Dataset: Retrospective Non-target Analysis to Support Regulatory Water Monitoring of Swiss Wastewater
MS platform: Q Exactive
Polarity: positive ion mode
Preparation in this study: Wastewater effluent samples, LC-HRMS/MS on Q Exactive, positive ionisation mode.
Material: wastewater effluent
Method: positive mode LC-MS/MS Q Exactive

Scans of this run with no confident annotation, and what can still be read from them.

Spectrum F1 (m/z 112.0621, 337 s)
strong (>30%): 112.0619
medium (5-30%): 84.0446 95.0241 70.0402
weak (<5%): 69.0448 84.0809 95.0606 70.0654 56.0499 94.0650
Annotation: The ion is C3H6N5+.

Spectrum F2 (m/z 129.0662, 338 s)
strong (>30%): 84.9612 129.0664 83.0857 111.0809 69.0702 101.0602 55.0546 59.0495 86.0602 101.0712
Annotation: Mass differences fit CO to 101.0712, HNCO to 86.0602. Small ions: 101.0712 C4H9N2O+, 101.0602 C5H9O2+, 86.0602 C4H8NO+, 59.0495 C3H7O+, 55.0546 C4H7+. No formula scored well. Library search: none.

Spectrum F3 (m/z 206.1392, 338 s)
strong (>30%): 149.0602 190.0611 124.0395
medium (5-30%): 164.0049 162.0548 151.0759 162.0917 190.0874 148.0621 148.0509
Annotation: Small ions: 148.0621 C6H6N5+. No formula scored well. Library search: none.

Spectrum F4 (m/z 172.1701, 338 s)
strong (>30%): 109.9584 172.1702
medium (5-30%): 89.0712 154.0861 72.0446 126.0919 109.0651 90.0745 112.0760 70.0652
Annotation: Best ion formula, uncertain: C10H22NO+. Much of the strong signal is not assigned to this ion.

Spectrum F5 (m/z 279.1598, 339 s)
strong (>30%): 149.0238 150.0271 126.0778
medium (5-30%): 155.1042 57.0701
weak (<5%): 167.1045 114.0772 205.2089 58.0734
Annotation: C16H23O4+; most likely C16H22O4 as [M+H]+. No structure assigned. Much of the strong signal is not assigned to this ion.

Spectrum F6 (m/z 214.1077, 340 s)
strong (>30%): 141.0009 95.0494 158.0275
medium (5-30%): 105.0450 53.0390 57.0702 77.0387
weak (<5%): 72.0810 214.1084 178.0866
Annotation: Small ions: 105.0450 C6H5N2+, 95.0494 C6H7O+, 77.0387 C6H5+, 57.0702 C4H9+, 53.0390 C4H5+. No formula scored well. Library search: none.

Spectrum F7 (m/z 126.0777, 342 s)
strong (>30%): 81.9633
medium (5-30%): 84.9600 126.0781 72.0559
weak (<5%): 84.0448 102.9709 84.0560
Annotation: Best ion formula, uncertain: C4H8N5+. The call may need more than this one scan. Much of the strong signal is not assigned to this ion.

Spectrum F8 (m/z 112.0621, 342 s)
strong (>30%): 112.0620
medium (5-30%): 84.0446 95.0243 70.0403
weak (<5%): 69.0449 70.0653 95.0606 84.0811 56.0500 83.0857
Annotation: The ion is C3H6N5+.

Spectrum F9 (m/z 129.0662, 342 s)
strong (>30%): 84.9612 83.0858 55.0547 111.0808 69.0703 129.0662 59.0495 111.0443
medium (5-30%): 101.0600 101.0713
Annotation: The ion is C5H9N2O2+.

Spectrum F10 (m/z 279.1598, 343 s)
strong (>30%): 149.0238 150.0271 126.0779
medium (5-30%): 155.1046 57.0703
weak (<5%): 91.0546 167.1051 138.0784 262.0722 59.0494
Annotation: C16H23O4+; most likely C16H22O4 as [M+H]+. No structure assigned. Much of the strong signal is not assigned to this ion.

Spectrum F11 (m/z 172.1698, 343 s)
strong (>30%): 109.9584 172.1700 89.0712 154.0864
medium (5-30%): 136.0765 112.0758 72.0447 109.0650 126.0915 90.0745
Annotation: Best ion formula, uncertain: C10H22NO+. Much of the strong signal is not assigned to this ion.

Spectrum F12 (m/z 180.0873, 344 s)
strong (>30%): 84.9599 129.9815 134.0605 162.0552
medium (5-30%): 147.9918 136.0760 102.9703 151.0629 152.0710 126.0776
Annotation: No formula scored well. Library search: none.

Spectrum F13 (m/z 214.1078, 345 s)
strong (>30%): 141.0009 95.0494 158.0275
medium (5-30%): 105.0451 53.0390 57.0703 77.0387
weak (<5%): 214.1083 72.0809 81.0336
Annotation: Best ion formula, uncertain: C10H16NO4+. The call may need more than this one scan. Much of the strong signal is not assigned to this ion.

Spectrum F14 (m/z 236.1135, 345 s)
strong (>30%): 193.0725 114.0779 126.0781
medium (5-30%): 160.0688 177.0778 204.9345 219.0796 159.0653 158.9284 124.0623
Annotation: Best ion formula, uncertain: C9H18NO6+. The call may need more than this one scan. Much of the strong signal is not assigned to this ion.

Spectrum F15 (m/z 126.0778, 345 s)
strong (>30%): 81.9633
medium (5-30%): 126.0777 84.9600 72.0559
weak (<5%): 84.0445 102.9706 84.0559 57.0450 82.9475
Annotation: Best ion formula, uncertain: C4H8N5+. Possibly formed in the source. Much of the strong signal is not assigned to this ion.
